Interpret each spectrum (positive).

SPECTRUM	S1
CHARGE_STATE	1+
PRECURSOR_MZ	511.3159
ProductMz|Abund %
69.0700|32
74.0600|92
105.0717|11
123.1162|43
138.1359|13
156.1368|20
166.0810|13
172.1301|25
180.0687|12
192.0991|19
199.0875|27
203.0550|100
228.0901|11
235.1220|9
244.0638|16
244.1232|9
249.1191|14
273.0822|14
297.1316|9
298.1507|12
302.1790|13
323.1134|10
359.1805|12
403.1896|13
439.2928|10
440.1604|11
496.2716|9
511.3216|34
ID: Low-mass fragments fit 74.0600 C3H8NO+, 69.0700 C5H9+. No formula scored well. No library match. RT 1.8 min.

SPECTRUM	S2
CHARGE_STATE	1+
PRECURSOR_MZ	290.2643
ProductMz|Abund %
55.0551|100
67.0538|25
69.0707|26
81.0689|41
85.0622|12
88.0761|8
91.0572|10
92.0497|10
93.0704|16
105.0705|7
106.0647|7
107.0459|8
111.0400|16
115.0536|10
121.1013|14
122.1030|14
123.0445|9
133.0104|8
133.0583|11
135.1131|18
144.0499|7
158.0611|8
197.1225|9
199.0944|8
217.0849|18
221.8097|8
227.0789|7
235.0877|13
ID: Low-mass fragments fit 88.0761 C4H10NO+, 69.0707 C5H9+, 55.0551 C4H7+. No formula scored well. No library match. RT 1.7 min.

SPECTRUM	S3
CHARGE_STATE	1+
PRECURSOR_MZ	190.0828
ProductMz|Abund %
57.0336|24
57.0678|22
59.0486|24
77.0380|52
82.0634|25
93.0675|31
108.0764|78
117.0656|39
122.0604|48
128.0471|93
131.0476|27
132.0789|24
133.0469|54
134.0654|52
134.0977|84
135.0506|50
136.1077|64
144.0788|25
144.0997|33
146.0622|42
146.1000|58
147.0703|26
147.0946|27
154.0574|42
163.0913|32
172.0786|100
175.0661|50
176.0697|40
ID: Mass differences fit CH2O2 to 144.0788. Low-mass fragments fit 59.0486 C3H7O+, 57.0336 C3H5O+. No formula scored well. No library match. RT 1.7 min.

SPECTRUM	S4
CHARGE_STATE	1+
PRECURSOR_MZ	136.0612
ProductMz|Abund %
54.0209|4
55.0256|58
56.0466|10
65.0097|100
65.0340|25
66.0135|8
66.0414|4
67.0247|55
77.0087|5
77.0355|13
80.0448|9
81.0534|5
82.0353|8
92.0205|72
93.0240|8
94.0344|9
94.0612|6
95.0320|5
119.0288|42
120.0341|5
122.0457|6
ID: Composition C5H6N5+; not identified further. This scan alone may not settle the call. Much of the strong signal is not assigned to this ion. RT 1.1 min.

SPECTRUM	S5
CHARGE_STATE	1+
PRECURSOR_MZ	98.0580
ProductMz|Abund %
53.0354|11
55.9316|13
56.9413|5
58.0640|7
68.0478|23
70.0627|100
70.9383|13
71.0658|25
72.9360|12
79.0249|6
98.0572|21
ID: Mass differences fit CO to 70.0627, CH2O to 68.0478. Low-mass fragments fit 58.0640 C3H8N+. No formula scored well. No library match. RT 1.2 min.

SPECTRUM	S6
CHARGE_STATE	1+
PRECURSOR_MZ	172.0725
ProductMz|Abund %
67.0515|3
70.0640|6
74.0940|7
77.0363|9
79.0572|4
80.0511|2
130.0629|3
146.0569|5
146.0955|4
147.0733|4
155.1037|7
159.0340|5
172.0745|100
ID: Mass differences fit C2H2O to 130.0629. Ion formula probably C9H11NNaO+. This ion alone may not settle the call. RT 1.7 min.

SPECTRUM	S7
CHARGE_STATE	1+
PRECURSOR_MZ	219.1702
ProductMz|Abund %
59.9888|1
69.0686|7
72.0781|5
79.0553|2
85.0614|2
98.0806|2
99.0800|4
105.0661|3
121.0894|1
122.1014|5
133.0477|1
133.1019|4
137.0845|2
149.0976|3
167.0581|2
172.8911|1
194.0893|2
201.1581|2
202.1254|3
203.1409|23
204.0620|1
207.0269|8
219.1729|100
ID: Low-mass fragments fit 69.0686 C5H9+. No formula scored well. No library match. RT 1.8 min.

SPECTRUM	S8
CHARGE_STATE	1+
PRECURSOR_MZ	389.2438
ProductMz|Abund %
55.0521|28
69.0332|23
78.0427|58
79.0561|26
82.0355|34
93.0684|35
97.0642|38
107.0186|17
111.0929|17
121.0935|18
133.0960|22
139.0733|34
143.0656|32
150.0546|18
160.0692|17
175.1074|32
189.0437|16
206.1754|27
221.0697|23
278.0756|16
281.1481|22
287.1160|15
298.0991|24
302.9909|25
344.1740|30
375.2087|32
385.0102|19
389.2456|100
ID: Low-mass fragments fit 111.0929 C6H11N2+. No formula scored well. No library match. RT 1.6 min.

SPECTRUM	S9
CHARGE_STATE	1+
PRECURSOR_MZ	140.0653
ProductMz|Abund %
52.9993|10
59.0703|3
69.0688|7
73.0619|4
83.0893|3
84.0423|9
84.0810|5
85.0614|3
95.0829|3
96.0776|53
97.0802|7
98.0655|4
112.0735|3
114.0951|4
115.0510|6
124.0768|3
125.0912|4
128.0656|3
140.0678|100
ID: Low-mass fragments fit 69.0688 C5H9+. No formula scored well. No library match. RT 1.8 min.

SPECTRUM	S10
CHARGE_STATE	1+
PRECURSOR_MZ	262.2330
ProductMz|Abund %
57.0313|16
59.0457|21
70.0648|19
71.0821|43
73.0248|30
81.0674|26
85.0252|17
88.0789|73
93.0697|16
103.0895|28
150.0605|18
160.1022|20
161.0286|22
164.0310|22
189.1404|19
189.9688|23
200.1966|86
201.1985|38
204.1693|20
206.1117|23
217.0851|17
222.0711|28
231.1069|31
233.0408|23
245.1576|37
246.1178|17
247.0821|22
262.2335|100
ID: No formula scored well. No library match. RT 1.4 min.

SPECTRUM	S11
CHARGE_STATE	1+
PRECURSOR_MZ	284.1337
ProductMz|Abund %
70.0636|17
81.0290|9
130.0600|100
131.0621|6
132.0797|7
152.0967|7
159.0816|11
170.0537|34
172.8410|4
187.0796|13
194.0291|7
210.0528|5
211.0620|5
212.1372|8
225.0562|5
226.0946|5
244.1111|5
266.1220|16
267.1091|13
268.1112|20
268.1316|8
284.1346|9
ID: Mass differences fit NH3 to 267.1091, H2O to 266.1220. Low-mass fragments fit 70.0636 C4H8N+. No formula scored well. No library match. RT 1.3 min.

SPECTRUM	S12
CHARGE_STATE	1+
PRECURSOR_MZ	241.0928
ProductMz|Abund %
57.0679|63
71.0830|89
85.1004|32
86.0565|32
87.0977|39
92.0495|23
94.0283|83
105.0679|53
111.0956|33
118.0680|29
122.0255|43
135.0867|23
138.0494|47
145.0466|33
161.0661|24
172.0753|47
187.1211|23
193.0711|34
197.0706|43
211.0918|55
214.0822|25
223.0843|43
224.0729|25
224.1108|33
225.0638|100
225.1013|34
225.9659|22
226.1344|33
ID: Mass differences fit HCN to 214.0822. Low-mass fragments fit 92.0495 C6H6N+, 85.1004 C6H13+. No formula scored well. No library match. RT 1.7 min.

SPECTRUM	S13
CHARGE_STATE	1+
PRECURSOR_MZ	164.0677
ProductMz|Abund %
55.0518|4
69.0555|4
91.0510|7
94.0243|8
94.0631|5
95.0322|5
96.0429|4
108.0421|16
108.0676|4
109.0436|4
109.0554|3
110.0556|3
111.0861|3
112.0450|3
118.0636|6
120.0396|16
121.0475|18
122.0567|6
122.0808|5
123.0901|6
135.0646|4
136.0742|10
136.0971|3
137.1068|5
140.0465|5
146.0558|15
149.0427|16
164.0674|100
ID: Mass differences fit C2H2O to 122.0567, CH2O2 to 118.0636. No formula scored well. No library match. RT 1.1 min.

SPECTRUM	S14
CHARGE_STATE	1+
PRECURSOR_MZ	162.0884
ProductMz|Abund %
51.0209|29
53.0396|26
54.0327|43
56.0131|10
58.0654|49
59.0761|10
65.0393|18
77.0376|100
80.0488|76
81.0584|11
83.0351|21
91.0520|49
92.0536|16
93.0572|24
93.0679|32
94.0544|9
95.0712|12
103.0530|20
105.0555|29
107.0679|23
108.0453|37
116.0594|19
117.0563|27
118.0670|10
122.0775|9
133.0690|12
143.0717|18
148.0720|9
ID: Low-mass fragments fit 65.0393 C5H5+, 58.0654 C3H8N+, 56.0131 C2H2NO+, 54.0327 C3H4N+, 53.0396 C4H5+. No formula scored well. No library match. RT 1.7 min.

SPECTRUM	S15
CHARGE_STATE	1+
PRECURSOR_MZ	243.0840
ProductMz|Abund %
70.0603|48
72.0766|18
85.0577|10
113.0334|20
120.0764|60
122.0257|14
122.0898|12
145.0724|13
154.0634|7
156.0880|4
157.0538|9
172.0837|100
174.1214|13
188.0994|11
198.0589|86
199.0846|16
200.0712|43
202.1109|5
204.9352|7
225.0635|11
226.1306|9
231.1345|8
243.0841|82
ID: Composition C12H11N4O2+; not identified further. This scan alone may not settle the call. Much of the strong signal is not assigned to this ion. RT 1.3 min.

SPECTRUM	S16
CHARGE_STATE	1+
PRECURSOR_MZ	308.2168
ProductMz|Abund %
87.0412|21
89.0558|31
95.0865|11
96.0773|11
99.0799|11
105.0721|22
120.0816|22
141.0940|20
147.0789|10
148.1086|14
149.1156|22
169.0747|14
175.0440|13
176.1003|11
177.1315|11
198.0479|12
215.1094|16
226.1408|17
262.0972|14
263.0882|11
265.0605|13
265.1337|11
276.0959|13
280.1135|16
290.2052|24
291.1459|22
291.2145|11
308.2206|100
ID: Mass differences fit H2O to 290.2052. Low-mass fragments fit 149.1156 C7H17O3+, 95.0865 C7H11+. No formula scored well. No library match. RT 1.6 min.

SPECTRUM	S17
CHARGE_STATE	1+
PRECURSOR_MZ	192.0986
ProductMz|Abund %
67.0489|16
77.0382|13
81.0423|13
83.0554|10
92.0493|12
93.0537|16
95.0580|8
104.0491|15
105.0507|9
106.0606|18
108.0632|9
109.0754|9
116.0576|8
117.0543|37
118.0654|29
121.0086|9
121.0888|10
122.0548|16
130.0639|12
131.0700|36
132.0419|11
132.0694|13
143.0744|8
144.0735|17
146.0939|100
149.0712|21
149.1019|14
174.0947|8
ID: Mass differences fit CH2O2 to 146.0939. Low-mass fragments fit 117.0543 C5H9O3+, 93.0537 C3H9O3+. No formula scored well. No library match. RT 1.4 min.

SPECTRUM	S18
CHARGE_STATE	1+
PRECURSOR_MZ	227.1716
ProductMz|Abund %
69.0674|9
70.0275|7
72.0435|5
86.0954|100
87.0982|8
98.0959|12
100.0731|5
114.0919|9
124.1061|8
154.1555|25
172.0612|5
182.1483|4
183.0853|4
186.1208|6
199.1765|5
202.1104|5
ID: Low-mass fragments fit 86.0954 C5H12N+. No formula scored well. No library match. RT 1.5 min.

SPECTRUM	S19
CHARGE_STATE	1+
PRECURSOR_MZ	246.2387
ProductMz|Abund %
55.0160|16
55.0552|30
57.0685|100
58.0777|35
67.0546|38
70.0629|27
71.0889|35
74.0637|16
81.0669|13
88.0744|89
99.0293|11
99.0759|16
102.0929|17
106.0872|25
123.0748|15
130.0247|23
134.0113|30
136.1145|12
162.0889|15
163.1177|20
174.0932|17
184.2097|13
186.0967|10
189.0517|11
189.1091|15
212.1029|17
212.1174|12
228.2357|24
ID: No formula scored well. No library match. RT 1.7 min.

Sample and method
Organism or sample type: Antarctic bacteria
Instrument: Agilent QTOF
Study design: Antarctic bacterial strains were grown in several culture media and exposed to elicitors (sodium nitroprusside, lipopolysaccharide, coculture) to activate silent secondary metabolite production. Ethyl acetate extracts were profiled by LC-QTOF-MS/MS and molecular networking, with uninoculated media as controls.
This injection: treatment: sodium nitroprusside (SNP)
Dataset: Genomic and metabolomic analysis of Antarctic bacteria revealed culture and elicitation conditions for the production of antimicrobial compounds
